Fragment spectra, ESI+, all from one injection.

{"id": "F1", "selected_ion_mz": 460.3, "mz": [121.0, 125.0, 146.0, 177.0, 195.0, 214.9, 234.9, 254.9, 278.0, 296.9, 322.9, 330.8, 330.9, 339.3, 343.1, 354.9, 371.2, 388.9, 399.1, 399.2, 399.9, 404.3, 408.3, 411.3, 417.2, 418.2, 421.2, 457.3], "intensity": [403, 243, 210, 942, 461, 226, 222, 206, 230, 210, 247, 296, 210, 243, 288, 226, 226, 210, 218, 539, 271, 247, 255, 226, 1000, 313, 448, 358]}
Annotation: Ion formula C21H44NNaO6P+; adduct and structure open. This scan alone may not settle the call. RT = 6.3 min

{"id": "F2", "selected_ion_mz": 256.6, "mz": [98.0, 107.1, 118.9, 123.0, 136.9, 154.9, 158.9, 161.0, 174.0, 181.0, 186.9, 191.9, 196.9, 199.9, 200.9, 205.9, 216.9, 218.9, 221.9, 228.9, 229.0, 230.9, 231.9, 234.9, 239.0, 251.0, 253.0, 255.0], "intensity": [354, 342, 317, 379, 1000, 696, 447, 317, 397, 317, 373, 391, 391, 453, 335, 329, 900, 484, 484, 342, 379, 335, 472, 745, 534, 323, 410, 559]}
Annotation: Reads as inorganic or metal-containing ion. Confidence 0.65. RT = 6.3 min

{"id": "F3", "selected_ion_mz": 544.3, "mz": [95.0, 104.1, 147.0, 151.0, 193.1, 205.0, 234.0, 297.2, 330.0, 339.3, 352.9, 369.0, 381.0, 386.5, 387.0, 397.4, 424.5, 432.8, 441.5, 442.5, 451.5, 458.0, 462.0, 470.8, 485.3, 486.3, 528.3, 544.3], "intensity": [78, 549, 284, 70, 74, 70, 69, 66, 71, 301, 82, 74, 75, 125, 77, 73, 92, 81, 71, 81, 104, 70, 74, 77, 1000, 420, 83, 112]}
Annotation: Tentative composition C28H51NO7P+. RT = 6.4 min

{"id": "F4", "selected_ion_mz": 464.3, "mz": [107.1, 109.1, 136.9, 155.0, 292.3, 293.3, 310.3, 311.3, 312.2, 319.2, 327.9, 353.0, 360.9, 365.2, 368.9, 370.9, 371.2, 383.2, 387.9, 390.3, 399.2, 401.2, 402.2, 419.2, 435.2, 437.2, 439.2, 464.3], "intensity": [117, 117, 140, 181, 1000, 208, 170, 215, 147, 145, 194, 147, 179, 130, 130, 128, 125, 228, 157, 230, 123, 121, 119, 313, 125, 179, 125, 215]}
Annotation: Tentative composition C23H47NO6P+. This scan alone may not settle the call. RT = 6.4 min

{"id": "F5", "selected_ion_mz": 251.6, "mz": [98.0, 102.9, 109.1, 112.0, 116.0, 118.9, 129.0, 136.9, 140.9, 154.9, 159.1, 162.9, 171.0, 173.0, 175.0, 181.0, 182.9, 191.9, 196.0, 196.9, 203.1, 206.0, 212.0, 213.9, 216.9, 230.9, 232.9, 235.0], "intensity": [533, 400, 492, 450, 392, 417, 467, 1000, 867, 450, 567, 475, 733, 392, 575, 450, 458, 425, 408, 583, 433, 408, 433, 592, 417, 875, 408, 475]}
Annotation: Reads as inorganic or metal-containing ion. Confidence 0.65. RT = 6.4 min

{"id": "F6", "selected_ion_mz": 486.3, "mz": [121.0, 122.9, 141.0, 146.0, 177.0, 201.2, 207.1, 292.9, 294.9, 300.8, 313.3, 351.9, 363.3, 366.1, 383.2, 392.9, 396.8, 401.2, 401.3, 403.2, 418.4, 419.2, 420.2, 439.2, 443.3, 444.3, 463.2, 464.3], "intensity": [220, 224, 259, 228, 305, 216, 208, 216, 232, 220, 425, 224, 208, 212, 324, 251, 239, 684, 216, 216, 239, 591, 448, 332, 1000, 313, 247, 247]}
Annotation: Tentative composition C23H46NNaO6P+. Another ion of the same compound would help confirm this. RT = 6.4 min

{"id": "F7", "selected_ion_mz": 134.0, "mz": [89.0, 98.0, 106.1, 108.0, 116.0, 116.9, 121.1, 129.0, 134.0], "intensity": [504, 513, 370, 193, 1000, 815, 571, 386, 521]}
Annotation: Reads as inorganic or metal-containing ion. Confidence 0.80. RT = 6.5 min

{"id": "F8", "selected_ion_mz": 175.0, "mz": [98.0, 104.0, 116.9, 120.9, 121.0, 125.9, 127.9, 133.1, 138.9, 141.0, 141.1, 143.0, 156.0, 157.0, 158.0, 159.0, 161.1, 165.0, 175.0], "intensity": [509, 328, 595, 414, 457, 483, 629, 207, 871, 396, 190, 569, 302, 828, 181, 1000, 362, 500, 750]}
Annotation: Reads as inorganic or metal-containing ion. Confidence 0.65. RT = 6.5 min

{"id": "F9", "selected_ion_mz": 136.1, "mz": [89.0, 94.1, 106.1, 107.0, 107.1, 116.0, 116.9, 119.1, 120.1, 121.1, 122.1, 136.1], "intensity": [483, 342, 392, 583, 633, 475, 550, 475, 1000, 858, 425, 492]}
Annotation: Ion formula C9H14N+; adduct and structure open. RT = 6.6 min

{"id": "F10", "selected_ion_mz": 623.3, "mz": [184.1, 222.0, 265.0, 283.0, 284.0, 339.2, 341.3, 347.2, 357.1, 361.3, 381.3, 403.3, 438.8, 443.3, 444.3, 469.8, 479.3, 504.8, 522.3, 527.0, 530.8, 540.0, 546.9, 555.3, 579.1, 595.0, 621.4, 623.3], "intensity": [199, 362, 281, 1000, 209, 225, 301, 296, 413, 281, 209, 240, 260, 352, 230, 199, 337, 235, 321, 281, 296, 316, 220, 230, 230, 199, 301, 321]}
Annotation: Tentative composition C27H53NaO12P+. Another ion of the same compound would help confirm this. RT = 6.6 min

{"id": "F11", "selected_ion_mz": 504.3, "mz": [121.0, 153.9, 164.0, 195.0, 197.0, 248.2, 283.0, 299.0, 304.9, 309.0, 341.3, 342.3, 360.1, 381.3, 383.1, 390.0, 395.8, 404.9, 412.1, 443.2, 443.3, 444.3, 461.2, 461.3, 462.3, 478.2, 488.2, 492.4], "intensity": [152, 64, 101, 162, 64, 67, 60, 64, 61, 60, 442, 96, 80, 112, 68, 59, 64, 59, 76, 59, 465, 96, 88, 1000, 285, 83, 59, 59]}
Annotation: Tentative composition C23H48NNaO7P+. This scan alone may not settle the call. RT = 6.7 min

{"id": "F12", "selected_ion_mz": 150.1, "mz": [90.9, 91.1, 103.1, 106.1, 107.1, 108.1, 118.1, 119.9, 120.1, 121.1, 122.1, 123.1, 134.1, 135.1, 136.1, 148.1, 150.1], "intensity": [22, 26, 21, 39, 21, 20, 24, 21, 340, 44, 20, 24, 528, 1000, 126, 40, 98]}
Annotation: Tentative composition C10H16N+. This scan alone may not settle the call. Confidence 0.76. RT = 6.8 min

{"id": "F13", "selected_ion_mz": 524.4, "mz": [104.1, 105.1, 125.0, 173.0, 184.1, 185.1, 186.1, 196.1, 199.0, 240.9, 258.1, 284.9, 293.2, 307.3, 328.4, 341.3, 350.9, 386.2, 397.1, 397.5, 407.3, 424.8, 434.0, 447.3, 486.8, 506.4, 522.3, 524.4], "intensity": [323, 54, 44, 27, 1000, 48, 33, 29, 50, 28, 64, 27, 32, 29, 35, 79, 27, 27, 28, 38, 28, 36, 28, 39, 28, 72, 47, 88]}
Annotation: Tentative composition C26H55NO7P+. This scan alone may not settle the call. Confidence 0.79. RT = 6.8 min

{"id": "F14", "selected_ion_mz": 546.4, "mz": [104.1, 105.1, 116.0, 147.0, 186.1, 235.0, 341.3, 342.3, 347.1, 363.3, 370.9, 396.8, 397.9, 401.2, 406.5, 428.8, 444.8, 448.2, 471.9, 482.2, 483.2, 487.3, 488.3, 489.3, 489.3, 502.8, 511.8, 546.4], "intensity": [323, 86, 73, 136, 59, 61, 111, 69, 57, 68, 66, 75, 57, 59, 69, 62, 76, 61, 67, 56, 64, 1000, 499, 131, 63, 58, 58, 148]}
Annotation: Tentative composition C26H54NNaO7P+. This scan alone may not settle the call. Confidence 0.73. RT = 6.8 min

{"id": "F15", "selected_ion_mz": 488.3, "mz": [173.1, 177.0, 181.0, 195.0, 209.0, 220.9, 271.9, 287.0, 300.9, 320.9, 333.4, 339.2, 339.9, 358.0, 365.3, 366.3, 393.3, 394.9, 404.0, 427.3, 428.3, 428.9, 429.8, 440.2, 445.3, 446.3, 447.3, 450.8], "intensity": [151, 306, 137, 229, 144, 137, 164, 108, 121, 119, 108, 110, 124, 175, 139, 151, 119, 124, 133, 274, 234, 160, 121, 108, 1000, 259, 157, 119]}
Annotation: Ion formula C23H48NNaO6P+; adduct and structure open. This scan alone may not settle the call. RT = 6.9 min

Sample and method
Organism: Homo sapiens
Mass spectrometer: maXis
Study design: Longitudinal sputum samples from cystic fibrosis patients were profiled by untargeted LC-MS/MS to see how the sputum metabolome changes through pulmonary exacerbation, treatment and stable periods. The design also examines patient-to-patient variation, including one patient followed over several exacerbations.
Clinical group: cystic fibrosis
Extract: ethyl acetate then methanol
Method: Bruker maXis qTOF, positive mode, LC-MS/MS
Material: sputum
Dataset: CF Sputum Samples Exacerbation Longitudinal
Tags: cystic fibrosis, sputum
